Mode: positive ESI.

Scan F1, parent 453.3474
(81.0694 3.9)[C6H9+] (95.0851 3.7)[C7H11+] (175.1226 82.7)[C11H15N2+] (279.2308 17.0)[C18H31O2+ (loss of C11H14N2)] (453.3473 100.0)[C29H45N2O2+ (precursor)]
Tentative composition C29H45N2O2+. (p = 0.82). It comes off at 10.2 min.

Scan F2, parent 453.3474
(67.0534 5.9)[C5H7+] (81.0696 12.6)[C6H9+] (95.0852 12.4)[C7H11+] (109.1011 5.8)[C8H13+] (123.1162 3.4)
(137.1315 6.0)[C10H17+] (173.1327 4.0)[C13H17+] (175.1228 100.0)[C11H15N2+] (279.2313 16.6)[C18H31O2+ (loss of C11H14N2)]
Tentative composition C29H45N2O2+. (p = 0.82). It comes off at 10.2 min.

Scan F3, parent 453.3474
(95.0849 4.0)[C7H11+] (175.1228 98.7)[C11H15N2+] (279.2314 19.3)[C18H31O2+ (loss of C11H14N2)] (453.3482 100.0)[C29H45N2O2+ (precursor)]
Tentative composition C29H45N2O2+. (p = 0.82). It comes off at 10.2 min.

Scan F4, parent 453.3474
(55.0540 4.6)[C4H7+] (67.0539 43.5)[C5H7+] (79.0538 5.5)[C6H7+] (81.0698 41.8)[C6H9+] (83.0855 3.6)
(93.0703 5.4)[C7H9+] (95.0852 33.3)[C7H11+] (109.1014 7.7)[C8H13+] (131.0849 3.9) (175.1228 100.0)[C11H15N2+]
Tentative composition C29H45N2O2+. This scan alone may not settle the call. (p = 0.80). It comes off at 10.2 min.

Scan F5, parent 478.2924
(44.0488 34.7)[C2H6N+] (55.0541 73.0)[C4H7+] (57.0334 22.6)[C3H5O+] (57.0706 10.6)[C4H9+] (67.0540 66.4)[C5H7+]
(69.0700 82.5)[C5H9+] (79.0541 25.0)[C6H7+] (81.0698 100.0)[C6H9+] (83.0847 25.6)[C6H11+] (91.0542 15.4)[C7H7+]
(93.0698 30.4)[C7H9+] (95.0854 97.2)[C7H11+] (97.1010 13.8)[C7H13+] (105.0689 14.1)[C8H9+] (107.0863 14.1)
(109.1009 25.1)[C8H13+] (119.0846 21.6)[C9H11+] (337.2751 11.1)
Ion C23H45NO7P+, likely [M+H]+ of C23H44NO7P; structure open. Likely class: Glycerophospholipids. (p = 0.89). It comes off at 10.2 min.

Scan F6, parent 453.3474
(175.1229 79.3)[C11H15N2+] (279.2313 14.7)[C18H31O2+ (loss of C11H14N2)] (453.3482 100.0)[C29H45N2O2+ (precursor)]
Tentative composition C29H45N2O2+. (p = 0.82). It comes off at 10.2 min.

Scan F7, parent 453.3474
(67.0546 6.2)[C5H7+] (81.0698 11.9)[C6H9+] (95.0851 13.5)[C7H11+] (123.1161 3.4) (137.1324 7.0)[C10H17+]
(173.1328 3.4) (175.1228 100.0)[C11H15N2+] (181.1218 3.3) (279.2310 13.2)[C18H31O2+ (loss of C11H14N2)]
Tentative composition C29H45N2O2+. (p = 0.82). It comes off at 10.2 min.

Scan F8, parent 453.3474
(55.0540 3.4) (65.0390 3.5) (67.0542 39.8)[C5H7+] (69.0695 5.6)[C5H9+] (79.0536 5.7)[C6H7+]
(81.0698 43.8)[C6H9+] (83.0853 3.6) (93.0696 7.3)[C7H9+] (95.0854 37.6)[C7H11+] (105.0702 3.0)
(107.0852 6.2)[C8H11+] (109.1011 10.1)[C8H13+] (131.0861 3.1) (160.0980 3.6) (175.1229 100.0)[C11H15N2+]
(176.1264 3.4)
Tentative composition C29H45N2O2+. This scan alone may not settle the call. (p = 0.80). It comes off at 10.2 min.

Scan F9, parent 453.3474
(67.0524 3.5) (123.1155 5.6) (137.1337 3.2) (175.1225 100.0)[C11H15N2+] (279.2311 9.8)[C18H31O2+ (loss of C11H14N2)]
(453.3480 84.9)[C29H45N2O2+ (precursor)]
Tentative composition C29H45N2O2+. (p = 0.82). It comes off at 10.2 min.

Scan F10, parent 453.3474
(67.0530 8.1) (81.0697 13.7)[C6H9+] (95.0848 9.7)[C7H11+] (109.0998 3.9) (123.1157 7.8)[C9H15+]
(137.1310 4.1) (151.1477 3.8) (175.1223 100.0)[C11H15N2+] (209.1539 5.0)[C13H21O2+] (261.2226 3.2)
(279.2310 10.7)[C18H31O2+ (loss of C11H14N2)]
Tentative composition C29H45N2O2+. (p = 0.82). It comes off at 10.2 min.

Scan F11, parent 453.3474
(43.0168 4.5)[C2H3O+] (55.0538 14.9)[C4H7+] (67.0533 44.2)[C5H7+] (79.0536 4.6)[C6H7+] (81.0697 53.0)[C6H9+]
(93.0696 11.4)[C7H9+] (95.0852 50.0)[C7H11+] (107.0857 6.3)[C8H11+] (109.1011 8.9)[C8H13+] (110.1041 4.0)
(119.0856 8.1)[C9H11+] (121.0652 4.0)[C8H9O+] (123.1156 6.6)[C9H15+] (135.1169 5.1)[C10H15+] (137.1312 5.3)[C10H17+]
(159.0893 4.1) (175.1222 100.0)[C11H15N2+] (221.1379 4.6)
Tentative composition C29H45N2O2+. This scan alone may not settle the call. (p = 0.80). It comes off at 10.2 min.

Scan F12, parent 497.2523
(44.0484 3.8) (100.1118 14.7)[C6H14N+] (152.0665 3.1) (184.0716 4.6)[C7H10N3O3+] (193.0593 2.6)[C9H9N2O3+]
(205.0570 4.8)[C8H10N2NaO3+] (212.0668 8.8)[C11H11NNaO2+] (230.0777 27.3)[C11H13NNaO3+] (243.1129 4.7) (249.1201 5.1)[C11H18N2NaO3+]
(250.0961 4.0)[C15H12N3O+] (258.1471 7.0) (264.1091 10.1)[C14H15N3NaO+] (271.1237 2.8)[C19H15N2+] (308.1741 6.4)
(339.1665 2.6)[C18H24N2NaO3+ (loss of C10H10N2)] (363.1422 18.0)[C18H20N4NaO3+ (loss of C10H14)] (497.2525 100.0)[C28H34N4NaO3+ (precursor)]
Tentatively Aspergillamide B, CC(=O)NC(CC(C)C)C(=O)N(C)C(Cc1ccccc1)C(=O)NC=Cc1c[nH]c2ccccc12 or a related isomer (C28H34N4O3, [M+Na]+). This scan alone may not settle the call. (p = 0.60). It comes off at 10.3 min.
Candidates for C28H34N4O3 [M+Na]+, with the chance of each: Aspergillamide B, CC(=O)NC(CC(C)C)C(=O)N(C)C(Cc1ccccc1)C(=O)NC=Cc1c[nH]c2ccccc12: 0.60; something else: 0.40

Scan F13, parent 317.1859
(44.0491 3.1) (58.0648 3.0) (100.1121 100.0)[C6H14N+] (120.0804 30.4)[C8H10N+ (loss of C10H15NO3)] (162.0910 20.2)[C10H12NO+ (loss of C8H13NO2)]
Tentative composition C18H25N2O3+. This scan alone may not settle the call. (p = 0.85). It comes off at 10.3 min.
Candidates for C18H26N2O4 [M+H-H2O]+, with the chance of each: Simplicilliumtide H, CCC(C)C(NC(C)=O)C(=O)N(C)C(Cc1ccccc1)C(=O)O: 0.25; CC(=O)NC(CC(C)C)C(=O)N(C)C(Cc1ccccc1)C(=O)O (in silico): 0.04; something else: 0.71

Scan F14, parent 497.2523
(100.1110 6.3)[C6H14N+] (152.0677 6.2)[C6H11NNaO2+] (179.0851 4.0)[C14H11+] (205.0562 4.7) (212.0669 12.6)[C11H11NNaO2+]
(221.1236 6.5) (230.0777 29.5)[C11H13NNaO3+] (243.1100 6.8)[C12H16N2NaO2+] (249.1201 20.1)[C11H18N2NaO3+] (258.1465 4.2)[C14H21NNaO2+]
(264.1133 5.2)[C16H14N3O+] (277.1306 10.0)[C16H18N2NaO+] (308.1731 21.3)[C17H23N3NaO+ (loss of C11H11NO2)] (318.1595 7.0)[C20H20N3O+ (loss of C8H14NNaO2)] (339.1656 4.0)[C18H24N2NaO3+ (loss of C10H10N2)]
(363.1420 27.5)[C18H20N4NaO3+ (loss of C10H14)] (398.2200 8.3) (497.2517 100.0)[C28H34N4NaO3+ (precursor)]
Tentatively Aspergillamide B, CC(=O)NC(CC(C)C)C(=O)N(C)C(Cc1ccccc1)C(=O)NC=Cc1c[nH]c2ccccc12 or a related isomer (C28H34N4O3, [M+Na]+). This scan alone may not settle the call. (p = 0.56). It comes off at 10.4 min.
Candidates for C28H34N4O3 [M+Na]+, with the chance of each: Aspergillamide B, CC(=O)NC(CC(C)C)C(=O)N(C)C(Cc1ccccc1)C(=O)NC=Cc1c[nH]c2ccccc12: 0.56; CCC(C)C(NC(C)=O)C(=O)N(C)C(Cc1ccccc1)C(=O)NC=Cc1c[nH]c2ccccc12: 0.05; something else: 0.39

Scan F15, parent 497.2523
(66.0294 3.2) (98.0971 5.1)[C6H12N+] (100.1115 13.5)[C6H14N+] (130.0623 4.2)[C7H9NNa+] (192.0476 3.7)
(230.0780 25.4)[C11H13NNaO3+] (235.0831 5.9) (237.1464 3.2)[C12H22NaO3+] (243.1115 6.9)[C14H15N2O2+] (249.1210 12.1)[C11H18N2NaO3+]
(258.1476 5.1)[C16H20NO2+] (308.1752 10.6)[C19H22N3O+ (loss of C9H12NNaO2)] (318.1592 3.3)[C20H20N3O+ (loss of C8H14NNaO2)] (345.1315 4.6)[C18H18N4NaO2+ (loss of C10H16O)] (363.1463 20.3)
(370.1531 6.4) (399.2230 4.4) (497.2518 100.0)[C28H34N4NaO3+ (precursor)]
Tentatively Aspergillamide B, CC(=O)NC(CC(C)C)C(=O)N(C)C(Cc1ccccc1)C(=O)NC=Cc1c[nH]c2ccccc12 or a related isomer (C28H34N4O3, [M+Na]+). This scan alone may not settle the call. (p = 0.54). It comes off at 10.4 min.
Candidates for C28H34N4O3 [M+Na]+, with the chance of each: Aspergillamide B, CC(=O)NC(CC(C)C)C(=O)N(C)C(Cc1ccccc1)C(=O)NC=Cc1c[nH]c2ccccc12: 0.54; CCC(C)C(NC(C)=O)C(=O)N(C)C(Cc1ccccc1)C(=O)NC=Cc1c[nH]c2ccccc12: 0.05; something else: 0.41

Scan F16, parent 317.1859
(100.1118 100.0)[C6H14N+] (120.0812 5.8)[C8H10N+ (loss of C10H15NO3)] (162.0916 10.9)[C10H12NO+ (loss of C8H13NO2)] (190.0872 4.0) (317.1860 24.6)[C18H25N2O3+ (precursor)]
Tentative composition C18H25N2O3+. This scan alone may not settle the call. (p = 0.82). It comes off at 10.4 min.
Candidates for C18H26N2O4 [M+H-H2O]+, with the chance of each: Simplicilliumtide H, CCC(C)C(NC(C)=O)C(=O)N(C)C(Cc1ccccc1)C(=O)O: 0.25; CC(=O)NC(CC(C)C)C(=O)N(C)C(Cc1ccccc1)C(=O)O (in silico): 0.04; something else: 0.71

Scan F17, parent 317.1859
(100.1121 100.0)[C6H14N+] (120.0809 21.1)[C8H10N+ (loss of C10H15NO3)] (162.0914 10.1)[C10H12NO+ (loss of C8H13NO2)]
Tentative composition C18H25N2O3+. This scan alone may not settle the call. (p = 0.82). It comes off at 10.4 min.
Candidates for C18H26N2O4 [M+H-H2O]+, with the chance of each: Simplicilliumtide H, CCC(C)C(NC(C)=O)C(=O)N(C)C(Cc1ccccc1)C(=O)O: 0.25; CC(=O)NC(CC(C)C)C(=O)N(C)C(Cc1ccccc1)C(=O)O (in silico): 0.04; something else: 0.71

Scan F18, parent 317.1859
(41.0375 8.0)[C3H5+] (43.0533 14.8)[C3H7+] (44.0486 17.0)[C2H6N+] (44.0560 8.5) (58.0646 35.2)[C3H8N+]
(100.1122 56.9)[C6H14N+] (120.0809 100.0)[C8H10N+ (loss of C10H15NO3)] (246.1234 3.2)
Tentative composition C18H25N2O3+. This scan alone may not settle the call. (p = 0.69). It comes off at 10.4 min.
Candidates for C18H26N2O4 [M+H-H2O]+, with the chance of each: Simplicilliumtide H, CCC(C)C(NC(C)=O)C(=O)N(C)C(Cc1ccccc1)C(=O)O: 0.22; CC(=O)NC(CC(C)C)C(=O)N(C)C(Cc1ccccc1)C(=O)O (in silico): 0.03; something else: 0.75

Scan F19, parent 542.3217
(86.0962 10.2)[C5H12N+] (104.1072 83.6)[C5H14NO+] (146.9816 3.5) (483.2487 100.0)[C23H41NaO7P+ (loss of C3H9N)] (542.3228 55.6)[C26H50NNaO7P+ (precursor)]
Ion C26H50NNaO7P+, likely [M+Na]+ of C26H50NO7P; structure open. (p = 0.95). It comes off at 10.4 min.

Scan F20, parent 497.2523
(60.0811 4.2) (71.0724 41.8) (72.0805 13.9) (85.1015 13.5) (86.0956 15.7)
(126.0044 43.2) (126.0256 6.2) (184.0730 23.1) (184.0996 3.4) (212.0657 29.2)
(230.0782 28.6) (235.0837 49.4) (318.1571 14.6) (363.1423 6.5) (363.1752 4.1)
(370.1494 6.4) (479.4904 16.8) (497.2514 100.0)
Low-mass fragments fit 86.0956 C5H12N+, 85.1015 C6H13+, 72.0805 C4H10N+, 60.0811 C3H10N+. It comes off at 10.5 min.

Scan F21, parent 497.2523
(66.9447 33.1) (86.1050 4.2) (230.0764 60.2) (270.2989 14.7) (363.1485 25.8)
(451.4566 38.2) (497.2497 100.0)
Tentative composition C28H34N4NaO3+. This scan alone may not settle the call. It comes off at 10.5 min.

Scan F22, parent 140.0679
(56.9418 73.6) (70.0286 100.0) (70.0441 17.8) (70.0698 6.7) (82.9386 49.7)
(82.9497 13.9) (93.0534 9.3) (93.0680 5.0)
Tentative composition C5H11NNaO2+. This scan alone may not settle the call. Some main peaks are unassigned, so the spectrum may be mixed. It comes off at 10.5 min.

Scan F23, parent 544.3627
(46.0272 18.3) (57.0680 49.0) (69.0697 100.0)[C5H9+] (88.0377 65.8) (116.0334 80.0)[C4H6NO3+]
(134.0441 51.3)[C4H8NO4+] (159.1155 24.0) (163.1105 23.3)[C11H15O+] (175.1111 28.9)[C12H15O+] (185.1328 68.8)[C14H17+]
(191.1770 20.7) (199.1111 26.1)[C14H15O+] (251.1772 35.9) (252.1844 28.1) (269.1874 89.1)
(375.3040 55.3)[C28H39+ (loss of C4H11NO6)] (393.3150 67.8)[C28H41O+ (loss of C4H9NO5)] (411.3248 55.7)[C28H43O2+ (loss of C4H7NO4)]
Tentative composition C32H50NO6+. (p = 0.80). It comes off at 10.5 min.

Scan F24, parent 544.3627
(53.0377 28.0)[C4H5+] (57.0702 28.8)[C4H9+] (69.0695 100.0)[C5H9+] (71.0838 16.9) (74.0236 43.7)[C2H4NO2+]
(81.0694 25.5)[C6H9+] (83.0846 39.4)[C6H11+] (88.0394 26.3)[C3H6NO2+] (105.0689 19.4)[C8H9+] (134.0458 18.5)
(142.0788 23.1) (143.0874 28.9) (175.1116 18.4)[C12H15O+] (185.1299 29.8) (197.1322 65.8)[C15H17+]
(213.1648 17.4) (227.1450 16.6) (356.1954 20.6)[C22H28O4+•]
Tentative composition C32H50NO6+. This scan alone may not settle the call. (p = 0.77). It comes off at 10.5 min.

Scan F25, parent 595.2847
(57.0696 67.7)[C4H9+] (67.0530 11.7) (85.0984 11.2) (97.0986 10.6) (120.9653 14.5)
(137.1326 17.1)[C10H17+] (140.0682 19.5) (176.9917 30.7)[C3H7NaO5P+] (203.0520 20.6)[C6H12NaO6+] (257.2486 10.9)
(265.0072 49.5)[C6H11NaO8P+] (283.0183 59.7)[C6H13NaO9P+] (284.0214 11.7) (313.2733 100.0)[C19H37O3+] (353.2681 14.4)[C21H37O4+]
(415.2202 39.7)[C19H37NaO6P+ (loss of C6H12O6)] (433.2305 24.4)[C19H39NaO7P+ (loss of C6H10O5)] (595.2860 15.0)[C25H49NaO12P+ (precursor)]
Probably LPI 16:0, C25H49O12P, as [M+Na]+. (p = 0.80). It comes off at 10.6 min.

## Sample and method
Species: Aspergillus section Flavi
Acquired on: Agilent Quadrupole Time-of-Flight LC/MS
Preparation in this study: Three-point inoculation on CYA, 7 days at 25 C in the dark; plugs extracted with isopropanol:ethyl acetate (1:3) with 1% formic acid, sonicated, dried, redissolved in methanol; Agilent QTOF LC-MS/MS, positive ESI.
Sample: material: agar culture plugs; time: 7 days; medium: Czapek yeast agar (CYA); extract: isopropanol:ethyl acetate (1:3) with 1% formic acid
Data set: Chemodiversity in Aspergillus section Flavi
